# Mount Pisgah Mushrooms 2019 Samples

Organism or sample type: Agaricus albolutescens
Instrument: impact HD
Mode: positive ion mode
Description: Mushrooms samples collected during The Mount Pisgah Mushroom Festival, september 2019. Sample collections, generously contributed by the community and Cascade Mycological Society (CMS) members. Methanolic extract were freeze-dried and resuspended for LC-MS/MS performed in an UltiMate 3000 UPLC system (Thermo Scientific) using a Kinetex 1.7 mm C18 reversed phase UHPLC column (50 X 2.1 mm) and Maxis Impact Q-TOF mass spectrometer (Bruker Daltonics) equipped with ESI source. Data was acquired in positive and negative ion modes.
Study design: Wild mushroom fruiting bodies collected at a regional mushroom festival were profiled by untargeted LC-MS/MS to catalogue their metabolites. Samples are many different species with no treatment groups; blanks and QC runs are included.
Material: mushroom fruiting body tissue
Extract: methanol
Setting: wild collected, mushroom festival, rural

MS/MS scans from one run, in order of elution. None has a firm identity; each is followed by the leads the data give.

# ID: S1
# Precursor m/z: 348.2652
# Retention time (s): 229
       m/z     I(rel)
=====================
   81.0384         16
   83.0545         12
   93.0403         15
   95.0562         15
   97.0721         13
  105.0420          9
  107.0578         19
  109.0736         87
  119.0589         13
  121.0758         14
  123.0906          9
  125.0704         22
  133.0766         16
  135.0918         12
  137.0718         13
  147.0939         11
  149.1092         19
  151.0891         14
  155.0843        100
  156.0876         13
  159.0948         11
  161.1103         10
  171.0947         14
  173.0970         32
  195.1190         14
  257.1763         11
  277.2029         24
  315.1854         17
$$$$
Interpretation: By mass alone: 135.0918 C8H11N2+, 121.0758 C7H9N2+.

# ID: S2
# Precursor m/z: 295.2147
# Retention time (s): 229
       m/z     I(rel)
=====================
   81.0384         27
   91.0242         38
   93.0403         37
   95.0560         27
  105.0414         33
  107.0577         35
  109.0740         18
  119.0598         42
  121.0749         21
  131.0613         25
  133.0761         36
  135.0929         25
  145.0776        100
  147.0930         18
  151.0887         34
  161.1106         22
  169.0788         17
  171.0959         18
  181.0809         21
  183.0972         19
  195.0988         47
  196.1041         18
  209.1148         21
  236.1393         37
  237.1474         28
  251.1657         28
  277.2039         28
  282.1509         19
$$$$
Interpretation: Mass differences fit H2O to 277.2039. By mass alone: 119.0598 C7H7N2+.

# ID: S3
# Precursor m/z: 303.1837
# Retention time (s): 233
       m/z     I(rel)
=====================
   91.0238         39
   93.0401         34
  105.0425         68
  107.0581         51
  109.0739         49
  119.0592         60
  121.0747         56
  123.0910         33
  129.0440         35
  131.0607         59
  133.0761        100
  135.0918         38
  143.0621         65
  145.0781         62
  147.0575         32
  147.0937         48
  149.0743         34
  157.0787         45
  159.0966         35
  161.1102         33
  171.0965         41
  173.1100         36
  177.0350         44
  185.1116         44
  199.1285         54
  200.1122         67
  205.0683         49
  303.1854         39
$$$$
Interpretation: By mass alone: 135.0918 C8H11N2+, 131.0607 C8H7N2+, 129.0440 C8H5N2+, 123.0910 C7H11N2+.

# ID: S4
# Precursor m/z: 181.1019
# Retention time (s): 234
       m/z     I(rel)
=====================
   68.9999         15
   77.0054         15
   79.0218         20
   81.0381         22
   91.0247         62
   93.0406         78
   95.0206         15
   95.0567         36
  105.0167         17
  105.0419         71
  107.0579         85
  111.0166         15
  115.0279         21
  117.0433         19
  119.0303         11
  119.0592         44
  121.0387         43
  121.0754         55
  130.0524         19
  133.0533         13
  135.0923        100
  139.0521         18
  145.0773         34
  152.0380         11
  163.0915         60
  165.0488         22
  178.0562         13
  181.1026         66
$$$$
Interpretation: Mass differences fit H2O to 163.0915.

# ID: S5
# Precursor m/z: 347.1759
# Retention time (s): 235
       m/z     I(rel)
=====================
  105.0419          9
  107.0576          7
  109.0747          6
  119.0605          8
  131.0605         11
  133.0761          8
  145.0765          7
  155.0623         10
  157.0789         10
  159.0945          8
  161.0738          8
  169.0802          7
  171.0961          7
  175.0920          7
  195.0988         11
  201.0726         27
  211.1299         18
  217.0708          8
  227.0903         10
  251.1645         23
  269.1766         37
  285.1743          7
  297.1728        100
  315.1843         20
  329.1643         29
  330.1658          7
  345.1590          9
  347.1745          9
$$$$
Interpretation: Mass differences fit H2O to 329.1643. By mass alone: 145.0765 C9H9N2+, 131.0605 C8H7N2+, 119.0605 C7H7N2+.

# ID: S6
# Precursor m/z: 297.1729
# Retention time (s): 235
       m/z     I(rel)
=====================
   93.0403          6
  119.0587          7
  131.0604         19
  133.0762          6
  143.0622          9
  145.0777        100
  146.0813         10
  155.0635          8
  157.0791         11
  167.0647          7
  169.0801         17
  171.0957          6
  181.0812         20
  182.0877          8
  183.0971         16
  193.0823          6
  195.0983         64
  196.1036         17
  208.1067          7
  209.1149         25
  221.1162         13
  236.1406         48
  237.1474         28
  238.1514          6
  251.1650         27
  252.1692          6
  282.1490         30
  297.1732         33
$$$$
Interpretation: By mass alone: 131.0604 C8H7N2+.

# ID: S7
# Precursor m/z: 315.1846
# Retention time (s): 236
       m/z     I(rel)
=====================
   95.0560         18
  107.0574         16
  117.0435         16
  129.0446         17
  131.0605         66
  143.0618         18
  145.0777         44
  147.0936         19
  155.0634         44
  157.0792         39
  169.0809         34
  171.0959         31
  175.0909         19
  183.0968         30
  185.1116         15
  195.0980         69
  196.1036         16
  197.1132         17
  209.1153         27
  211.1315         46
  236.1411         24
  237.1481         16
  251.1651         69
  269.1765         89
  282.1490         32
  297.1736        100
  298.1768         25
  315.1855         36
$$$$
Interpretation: Mass differences fit H2O to 297.1736. By mass alone: 131.0605 C8H7N2+, 129.0446 C8H5N2+.

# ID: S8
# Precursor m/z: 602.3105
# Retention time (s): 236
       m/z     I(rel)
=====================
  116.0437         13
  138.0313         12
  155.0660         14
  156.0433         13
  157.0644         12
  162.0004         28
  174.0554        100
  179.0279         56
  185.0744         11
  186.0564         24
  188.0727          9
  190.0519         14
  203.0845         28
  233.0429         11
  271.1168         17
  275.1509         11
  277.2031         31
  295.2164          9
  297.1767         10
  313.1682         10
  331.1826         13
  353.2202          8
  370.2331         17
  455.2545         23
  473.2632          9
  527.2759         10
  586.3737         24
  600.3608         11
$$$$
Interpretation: No confident match or formula.

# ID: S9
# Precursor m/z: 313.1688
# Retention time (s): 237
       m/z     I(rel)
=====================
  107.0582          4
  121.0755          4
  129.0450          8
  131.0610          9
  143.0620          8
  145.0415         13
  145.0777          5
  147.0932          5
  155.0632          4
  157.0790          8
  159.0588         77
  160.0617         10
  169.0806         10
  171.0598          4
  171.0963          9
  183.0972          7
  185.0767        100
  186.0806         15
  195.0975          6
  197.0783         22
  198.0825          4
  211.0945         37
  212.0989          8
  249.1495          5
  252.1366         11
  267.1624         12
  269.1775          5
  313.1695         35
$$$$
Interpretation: Mass differences fit CH2O2 to 267.1624. By mass alone: 129.0450 C8H5N2+.

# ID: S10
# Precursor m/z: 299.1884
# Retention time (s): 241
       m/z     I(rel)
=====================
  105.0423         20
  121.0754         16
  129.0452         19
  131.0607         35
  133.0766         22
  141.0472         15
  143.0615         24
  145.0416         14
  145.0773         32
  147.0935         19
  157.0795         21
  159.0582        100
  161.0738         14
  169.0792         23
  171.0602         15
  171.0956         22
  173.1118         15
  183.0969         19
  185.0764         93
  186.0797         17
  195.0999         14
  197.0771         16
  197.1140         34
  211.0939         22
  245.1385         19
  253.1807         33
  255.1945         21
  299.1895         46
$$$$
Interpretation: By mass alone: 131.0607 C8H7N2+, 129.0452 C8H5N2+, 121.0754 C7H9N2+.

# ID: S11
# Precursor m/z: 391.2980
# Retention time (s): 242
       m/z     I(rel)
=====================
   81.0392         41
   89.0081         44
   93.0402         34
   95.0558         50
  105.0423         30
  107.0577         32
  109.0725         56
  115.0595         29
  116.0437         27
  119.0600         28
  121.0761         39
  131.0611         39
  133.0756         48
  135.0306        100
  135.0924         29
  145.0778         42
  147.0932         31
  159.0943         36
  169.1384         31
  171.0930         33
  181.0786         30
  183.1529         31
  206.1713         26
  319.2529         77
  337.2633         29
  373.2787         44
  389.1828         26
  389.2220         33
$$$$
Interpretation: By mass alone: 121.0761 C7H9N2+, 119.0600 C7H7N2+.

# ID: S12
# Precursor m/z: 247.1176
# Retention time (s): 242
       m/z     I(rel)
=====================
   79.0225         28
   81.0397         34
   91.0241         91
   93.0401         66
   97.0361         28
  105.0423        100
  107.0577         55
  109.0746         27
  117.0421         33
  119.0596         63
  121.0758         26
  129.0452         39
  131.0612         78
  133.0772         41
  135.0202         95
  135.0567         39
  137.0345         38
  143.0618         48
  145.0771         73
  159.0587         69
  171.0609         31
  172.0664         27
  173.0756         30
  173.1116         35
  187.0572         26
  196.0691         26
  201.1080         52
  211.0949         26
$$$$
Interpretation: Mass differences fit 2 H2O to 211.0949. By mass alone: 129.0452 C8H5N2+, 121.0758 C7H9N2+, 119.0596 C7H7N2+.

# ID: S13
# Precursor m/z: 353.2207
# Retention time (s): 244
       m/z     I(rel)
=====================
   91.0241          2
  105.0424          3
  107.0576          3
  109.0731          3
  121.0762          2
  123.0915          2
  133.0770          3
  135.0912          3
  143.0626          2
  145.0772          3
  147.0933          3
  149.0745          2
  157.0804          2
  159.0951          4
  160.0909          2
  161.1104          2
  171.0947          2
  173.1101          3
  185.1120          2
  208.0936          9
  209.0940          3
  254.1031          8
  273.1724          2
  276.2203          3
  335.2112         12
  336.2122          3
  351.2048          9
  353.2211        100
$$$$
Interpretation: Best ion formula, uncertain: C20H30N2NaO2+. A better scan would help confirm this.

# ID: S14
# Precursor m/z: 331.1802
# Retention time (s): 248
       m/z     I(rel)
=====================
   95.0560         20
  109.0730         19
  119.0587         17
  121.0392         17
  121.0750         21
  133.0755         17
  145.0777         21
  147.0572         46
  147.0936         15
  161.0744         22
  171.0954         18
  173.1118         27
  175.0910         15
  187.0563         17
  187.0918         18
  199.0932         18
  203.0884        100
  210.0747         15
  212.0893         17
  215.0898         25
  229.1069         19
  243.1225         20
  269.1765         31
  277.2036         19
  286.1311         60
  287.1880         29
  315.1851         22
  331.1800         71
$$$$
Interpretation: No confident match or formula.

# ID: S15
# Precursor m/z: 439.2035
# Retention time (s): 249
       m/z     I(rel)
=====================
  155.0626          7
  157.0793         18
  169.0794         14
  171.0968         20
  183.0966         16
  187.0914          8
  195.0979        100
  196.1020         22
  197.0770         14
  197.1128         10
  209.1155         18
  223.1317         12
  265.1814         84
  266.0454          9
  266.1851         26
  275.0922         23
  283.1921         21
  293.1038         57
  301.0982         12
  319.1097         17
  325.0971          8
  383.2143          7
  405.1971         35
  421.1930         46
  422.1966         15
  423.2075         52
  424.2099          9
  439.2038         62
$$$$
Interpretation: Mass differences fit H2O to 421.1930.

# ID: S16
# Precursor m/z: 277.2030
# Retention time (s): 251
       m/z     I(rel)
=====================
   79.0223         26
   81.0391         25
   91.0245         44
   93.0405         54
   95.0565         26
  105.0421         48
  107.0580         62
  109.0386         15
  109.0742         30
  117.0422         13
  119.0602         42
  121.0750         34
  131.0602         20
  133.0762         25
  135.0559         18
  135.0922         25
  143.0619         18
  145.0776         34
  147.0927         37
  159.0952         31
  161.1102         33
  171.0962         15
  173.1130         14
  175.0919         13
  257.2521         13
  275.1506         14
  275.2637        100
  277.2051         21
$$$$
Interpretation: By mass alone: 131.0602 C8H7N2+, 119.0602 C7H7N2+.

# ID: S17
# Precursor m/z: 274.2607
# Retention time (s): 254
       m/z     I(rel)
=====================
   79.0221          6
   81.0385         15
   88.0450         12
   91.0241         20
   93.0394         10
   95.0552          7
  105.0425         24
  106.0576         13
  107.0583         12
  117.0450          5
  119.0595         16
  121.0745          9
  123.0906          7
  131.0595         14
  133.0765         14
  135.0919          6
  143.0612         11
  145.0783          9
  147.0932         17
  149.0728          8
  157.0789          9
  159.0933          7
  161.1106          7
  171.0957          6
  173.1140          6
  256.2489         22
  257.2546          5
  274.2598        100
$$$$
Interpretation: Mass differences fit H2O to 256.2489.

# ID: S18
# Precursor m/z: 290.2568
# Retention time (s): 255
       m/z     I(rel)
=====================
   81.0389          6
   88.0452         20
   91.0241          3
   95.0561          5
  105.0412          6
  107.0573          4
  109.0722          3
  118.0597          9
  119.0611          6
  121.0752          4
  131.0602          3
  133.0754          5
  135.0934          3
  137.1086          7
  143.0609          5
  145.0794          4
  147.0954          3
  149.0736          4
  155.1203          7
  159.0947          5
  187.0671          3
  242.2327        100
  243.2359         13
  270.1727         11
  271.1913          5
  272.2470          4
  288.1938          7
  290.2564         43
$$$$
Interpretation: No confident match or formula.

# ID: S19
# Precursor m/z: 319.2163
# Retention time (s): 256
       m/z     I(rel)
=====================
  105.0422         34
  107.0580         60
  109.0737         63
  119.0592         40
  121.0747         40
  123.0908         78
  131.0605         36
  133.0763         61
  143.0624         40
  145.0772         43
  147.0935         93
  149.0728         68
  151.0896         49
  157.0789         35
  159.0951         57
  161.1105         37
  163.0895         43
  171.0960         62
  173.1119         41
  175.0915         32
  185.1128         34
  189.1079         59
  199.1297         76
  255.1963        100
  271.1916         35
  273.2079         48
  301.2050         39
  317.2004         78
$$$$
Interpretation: Mass differences fit H2O to 301.2050. By mass alone: 131.0605 C8H7N2+, 123.0908 C7H11N2+.
